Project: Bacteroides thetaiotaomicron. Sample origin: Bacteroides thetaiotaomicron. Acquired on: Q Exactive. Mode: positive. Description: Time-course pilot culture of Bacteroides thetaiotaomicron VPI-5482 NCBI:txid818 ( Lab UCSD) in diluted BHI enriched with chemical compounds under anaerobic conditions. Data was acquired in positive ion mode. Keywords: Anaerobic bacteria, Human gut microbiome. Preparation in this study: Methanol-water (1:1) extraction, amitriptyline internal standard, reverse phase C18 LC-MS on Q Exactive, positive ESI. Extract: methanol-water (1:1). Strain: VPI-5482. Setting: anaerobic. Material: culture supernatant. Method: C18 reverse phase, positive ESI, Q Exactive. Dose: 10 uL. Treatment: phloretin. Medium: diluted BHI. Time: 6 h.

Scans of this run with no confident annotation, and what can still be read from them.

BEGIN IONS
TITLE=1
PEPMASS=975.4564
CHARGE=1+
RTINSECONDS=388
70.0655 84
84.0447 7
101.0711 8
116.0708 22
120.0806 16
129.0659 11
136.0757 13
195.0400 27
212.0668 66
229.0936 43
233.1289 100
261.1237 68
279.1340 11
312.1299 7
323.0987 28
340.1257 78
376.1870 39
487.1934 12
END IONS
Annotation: Ion C47H63N10O13+, likely [M+H]+ of C47H62N10O13; structure open. (p = 0.86)

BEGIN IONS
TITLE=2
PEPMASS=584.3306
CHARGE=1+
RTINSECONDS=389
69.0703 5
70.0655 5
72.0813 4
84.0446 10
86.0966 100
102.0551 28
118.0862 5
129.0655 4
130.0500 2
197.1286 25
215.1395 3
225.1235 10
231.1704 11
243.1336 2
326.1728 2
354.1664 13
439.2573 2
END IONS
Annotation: Ion C27H46N5O9+, likely [M+H]+ of C27H45N5O9; structure open. (p = 0.85).
Chance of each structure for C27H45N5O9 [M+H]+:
CCC(C)C(NC(=O)C1CCC(=O)N1)C(=O)NC(CCC(=O)O)C(=O)NC(C(=O)NC(C(=O)O)C(C)C)C(C)CC (in silico): 15%
other: 85%

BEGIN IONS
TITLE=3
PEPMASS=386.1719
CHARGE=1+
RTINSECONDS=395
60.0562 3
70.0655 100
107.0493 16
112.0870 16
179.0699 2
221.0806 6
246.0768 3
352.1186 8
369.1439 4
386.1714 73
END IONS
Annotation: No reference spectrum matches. Ranked ion formulas (unconfirmed): C20H24N3O5+, score 0.84. If right, neutral C20H23N3O5, [M+H]+. Assuming C20H24N3O5+: main product ions: 112.0870 C5H10N3+, 107.0493 C7H7O+, 70.0655 C4H8N+.

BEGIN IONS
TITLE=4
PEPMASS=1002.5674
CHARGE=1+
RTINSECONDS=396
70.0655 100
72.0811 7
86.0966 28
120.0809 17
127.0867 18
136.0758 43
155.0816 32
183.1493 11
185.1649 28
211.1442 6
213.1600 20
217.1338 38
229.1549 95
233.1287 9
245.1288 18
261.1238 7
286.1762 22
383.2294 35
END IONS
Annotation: Best ion formula, uncertain: C52H76N9O11+. (p = 0.78)

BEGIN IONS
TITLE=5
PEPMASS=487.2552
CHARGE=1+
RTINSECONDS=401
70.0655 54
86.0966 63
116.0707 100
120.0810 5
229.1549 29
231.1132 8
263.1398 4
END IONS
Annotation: Fragment formulas: 231.1132 C13H15N2O2+, 229.1549 C11H21N2O3+, 120.0810 C8H10N+, 116.0707 C5H10NO2+, 86.0966 C5H12N+, 70.0655 C4H8N+. Best ion formula, uncertain: C25H35N4O6+. (p = 0.66).
Chance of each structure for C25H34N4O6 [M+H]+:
CC(C)CC(NC(=O)C(Cc1ccccc1)NC(=O)C1CCC(=O)N1)C(=O)N1CCCC1C(=O)O (in silico): 14%
other: 86%

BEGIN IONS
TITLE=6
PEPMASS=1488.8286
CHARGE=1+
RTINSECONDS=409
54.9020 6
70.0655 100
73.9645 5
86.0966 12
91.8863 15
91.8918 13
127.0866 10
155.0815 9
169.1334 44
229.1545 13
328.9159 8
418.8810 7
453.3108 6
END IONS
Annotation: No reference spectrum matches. Formula: undetermined. Small ions: 169.1334 C9H17N2O+, 155.0815 C7H11N2O2+, 127.0866 C6H11N2O+, 86.0966 C5H12N+, 70.0655 C4H8N+. Often a marker: 70.0655 (proline immonium); isomers are possible.

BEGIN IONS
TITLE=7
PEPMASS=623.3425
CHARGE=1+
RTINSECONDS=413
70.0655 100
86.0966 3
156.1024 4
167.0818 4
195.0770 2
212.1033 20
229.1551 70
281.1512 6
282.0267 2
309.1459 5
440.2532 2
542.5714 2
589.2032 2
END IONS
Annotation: Fragment formulas: 281.1512 C15H17N6+, 229.1551 C11H21N2O3+, 212.1033 C9H14N3O3+, 70.0655 C4H8N+. Best ion formula, uncertain: C29H47N6O9+. (p = 0.81)

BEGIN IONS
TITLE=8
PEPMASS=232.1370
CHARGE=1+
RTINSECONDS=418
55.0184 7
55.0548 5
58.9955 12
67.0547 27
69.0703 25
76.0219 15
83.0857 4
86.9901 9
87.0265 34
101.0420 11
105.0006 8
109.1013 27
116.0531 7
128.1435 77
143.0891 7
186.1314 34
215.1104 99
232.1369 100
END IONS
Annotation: Peaks explained: 215.1104 C11H19O2S+, 186.1314 C10H20NS+, 128.1435 C8H18N+, 109.1013 C8H13+, 87.0265 C4H7S+, 67.0547 C5H7+. [M+H]+ of C11H21NO2S, probably 2-heptyl-1,3-thiazolidine-4-carboxylic acid, CCCCCCCC1NC(C(=O)O)CS1. Class: Carboxylic acids and derivatives. (p = 0.71).
Chance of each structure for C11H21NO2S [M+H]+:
2-heptyl-1,3-thiazolidine-4-carboxylic acid, CCCCCCCC1NC(C(=O)O)CS1: 71%
2-heptan-3-yl-1,3-thiazolidine-4-carboxylic acid, CCCCC(CC)C1NC(C(=O)O)CS1: 3%
other: 26%

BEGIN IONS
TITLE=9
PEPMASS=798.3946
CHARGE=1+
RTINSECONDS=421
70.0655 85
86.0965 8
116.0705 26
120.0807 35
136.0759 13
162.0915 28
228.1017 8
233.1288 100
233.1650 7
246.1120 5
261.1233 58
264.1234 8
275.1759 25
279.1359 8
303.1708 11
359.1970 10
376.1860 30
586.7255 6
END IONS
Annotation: Best ion formula, uncertain: C40H56N5O12+. (p = 0.58)

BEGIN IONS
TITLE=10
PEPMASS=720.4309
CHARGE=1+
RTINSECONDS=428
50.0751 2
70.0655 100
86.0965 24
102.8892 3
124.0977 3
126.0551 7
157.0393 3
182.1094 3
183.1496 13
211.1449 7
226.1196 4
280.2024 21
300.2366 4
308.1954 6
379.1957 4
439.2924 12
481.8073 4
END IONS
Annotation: Ion C35H58N7O9+, likely [M+H]+ of C35H57N7O9; structure open. Class: Polypeptides. This scan alone may not settle the call. (p = 0.86)

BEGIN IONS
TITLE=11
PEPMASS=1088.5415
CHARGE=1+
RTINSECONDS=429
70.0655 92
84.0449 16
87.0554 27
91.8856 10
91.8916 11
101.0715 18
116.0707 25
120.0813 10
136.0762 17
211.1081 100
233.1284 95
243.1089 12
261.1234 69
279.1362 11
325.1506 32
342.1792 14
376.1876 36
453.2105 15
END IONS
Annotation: Fragment formulas: 261.1234 C14H17N2O3+, 233.1284 C13H17N2O2+, 211.1081 C10H15N2O3+, 70.0655 C4H8N+. Best ion formula, uncertain: C53H74N11O14+. (p = 0.58)

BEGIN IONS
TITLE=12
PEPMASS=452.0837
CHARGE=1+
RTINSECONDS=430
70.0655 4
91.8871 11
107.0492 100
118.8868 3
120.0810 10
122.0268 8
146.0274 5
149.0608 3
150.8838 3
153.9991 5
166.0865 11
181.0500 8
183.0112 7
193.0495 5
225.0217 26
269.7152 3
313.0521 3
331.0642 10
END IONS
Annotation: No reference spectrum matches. Ranked ion formulas (unconfirmed): C20H22NO7S2+, score 0.85. Assuming C20H22NO7S2+: peaks explained: 331.0642 C17H15O5S+, 225.0217 C10H9O4S+, 181.0500 C9H9O4+, 166.0865 C9H12NO2+, 120.0810 C8H10N+, 107.0492 C7H7O+.

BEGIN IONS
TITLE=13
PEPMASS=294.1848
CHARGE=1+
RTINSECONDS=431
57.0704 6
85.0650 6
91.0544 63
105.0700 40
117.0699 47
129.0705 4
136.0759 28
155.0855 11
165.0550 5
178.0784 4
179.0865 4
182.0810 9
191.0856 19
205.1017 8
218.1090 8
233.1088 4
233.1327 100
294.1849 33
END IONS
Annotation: [M+H]+ of C20H23NO, probably Amitriptylinoxide, C[N+](C)([O-])CCC=C1c2ccccc2CCc2ccccc21. (p = 0.80).
Chance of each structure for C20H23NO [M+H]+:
Amitriptylinoxide, C[N+](C)([O-])CCC=C1c2ccccc2CCc2ccccc21: 80%
other: 20%

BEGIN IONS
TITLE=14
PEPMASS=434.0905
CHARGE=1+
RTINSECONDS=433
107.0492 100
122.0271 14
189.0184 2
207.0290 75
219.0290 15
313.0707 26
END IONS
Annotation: Ion C20H20NO8S+, likely [M+H]+ of C20H19NO8S; structure open. (p = 0.72)

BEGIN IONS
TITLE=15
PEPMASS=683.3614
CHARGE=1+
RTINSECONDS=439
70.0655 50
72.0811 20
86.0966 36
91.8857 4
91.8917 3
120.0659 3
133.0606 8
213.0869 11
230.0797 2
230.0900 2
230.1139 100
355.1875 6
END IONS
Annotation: Peaks explained: 230.1139 C9H16N3O4+, 86.0966 C5H12N+, 70.0655 C4H8N+. Best ion formula, uncertain: C31H51N6O11+. (p = 0.88)

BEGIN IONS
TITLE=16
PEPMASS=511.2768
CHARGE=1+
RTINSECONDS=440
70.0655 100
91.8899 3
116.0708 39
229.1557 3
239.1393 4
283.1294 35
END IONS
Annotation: Ion C24H39N4O8+, likely [M+H]+ of C24H38N4O8; structure open. This scan alone may not settle the call. (p = 0.87)

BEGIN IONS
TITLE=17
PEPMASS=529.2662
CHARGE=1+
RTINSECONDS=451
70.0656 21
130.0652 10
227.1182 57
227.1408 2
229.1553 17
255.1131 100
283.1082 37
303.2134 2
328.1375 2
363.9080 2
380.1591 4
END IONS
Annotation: Best ion formula, uncertain: C27H37N4O7+. This ion alone may not settle the call. (p = 0.65)

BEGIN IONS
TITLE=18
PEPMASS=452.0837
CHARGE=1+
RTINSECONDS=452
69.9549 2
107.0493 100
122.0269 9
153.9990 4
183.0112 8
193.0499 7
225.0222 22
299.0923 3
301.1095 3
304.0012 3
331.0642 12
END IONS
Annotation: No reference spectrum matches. Ranked ion formulas (unconfirmed): C20H22NO7S2+, score 0.88. Small ions: 107.0493 C7H7O+.

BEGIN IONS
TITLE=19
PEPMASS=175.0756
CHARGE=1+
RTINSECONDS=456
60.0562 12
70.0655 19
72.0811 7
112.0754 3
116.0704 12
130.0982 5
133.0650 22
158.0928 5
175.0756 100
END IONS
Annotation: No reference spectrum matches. Formula: undetermined. Losses from the precursor: C2H2O to 133.0650. Small ions: 112.0754 C6H10NO+, 72.0811 C4H10N+, 70.0655 C4H8N+. Often a marker: 70.0655 (proline immonium); isomers are possible.

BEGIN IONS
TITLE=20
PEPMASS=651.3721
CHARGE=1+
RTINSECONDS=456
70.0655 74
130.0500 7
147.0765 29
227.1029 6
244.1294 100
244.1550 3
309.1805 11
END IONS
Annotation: Main product ions: 309.1805 C16H25N2O4+, 244.1294 C10H18N3O4+, 147.0765 C5H11N2O3+, 70.0655 C4H8N+. Best ion formula, uncertain: C31H51N6O9+. (p = 0.77)

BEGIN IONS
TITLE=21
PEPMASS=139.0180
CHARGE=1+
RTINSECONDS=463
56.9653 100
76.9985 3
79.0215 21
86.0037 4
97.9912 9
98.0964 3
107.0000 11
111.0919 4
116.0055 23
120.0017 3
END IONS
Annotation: Reads as calcium adduct ion (CaC4H7N2O+). (p = 0.92)

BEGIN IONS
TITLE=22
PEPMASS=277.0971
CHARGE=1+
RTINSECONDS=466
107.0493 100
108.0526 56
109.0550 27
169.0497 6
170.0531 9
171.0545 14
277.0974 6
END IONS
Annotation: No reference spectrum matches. Formula: undetermined. Small ions: 169.0497 C8H9O4+, 107.0493 C7H7O+.

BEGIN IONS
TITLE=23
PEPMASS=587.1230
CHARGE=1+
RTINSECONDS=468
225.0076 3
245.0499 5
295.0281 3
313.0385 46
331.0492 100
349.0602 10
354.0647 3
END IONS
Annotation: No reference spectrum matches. Ranked ion formulas (unconfirmed): C18H28N4O16P+, score 0.09.

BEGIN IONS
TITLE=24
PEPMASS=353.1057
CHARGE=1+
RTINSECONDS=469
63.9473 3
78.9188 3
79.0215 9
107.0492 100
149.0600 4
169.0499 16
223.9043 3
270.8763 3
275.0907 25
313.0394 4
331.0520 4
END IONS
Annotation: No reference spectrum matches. Ranked ion formulas (unconfirmed): C17H21O6S+, score 0.87. If right, neutral C17H20O6S, [M+H]+. Assuming C17H21O6S+: main product ions: 275.0907 C15H15O5+, 169.0499 C8H9O4+, 107.0492 C7H7O+, 79.0215 C2H7OS+.

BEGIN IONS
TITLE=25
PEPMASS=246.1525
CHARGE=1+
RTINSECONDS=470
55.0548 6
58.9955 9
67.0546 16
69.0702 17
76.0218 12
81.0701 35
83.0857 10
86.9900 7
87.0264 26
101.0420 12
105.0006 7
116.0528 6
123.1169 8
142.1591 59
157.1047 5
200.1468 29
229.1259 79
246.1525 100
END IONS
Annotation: [M+H]+ of C12H23NO2S, probably 2-octyl-1,3-thiazolidine-4-carboxylic acid, CCCCCCCCC1NC(C(=O)O)CS1. Class: Carboxylic acids and derivatives. (p = 0.70).
Chance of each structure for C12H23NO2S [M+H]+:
2-octyl-1,3-thiazolidine-4-carboxylic acid, CCCCCCCCC1NC(C(=O)O)CS1: 70%
other: 30%
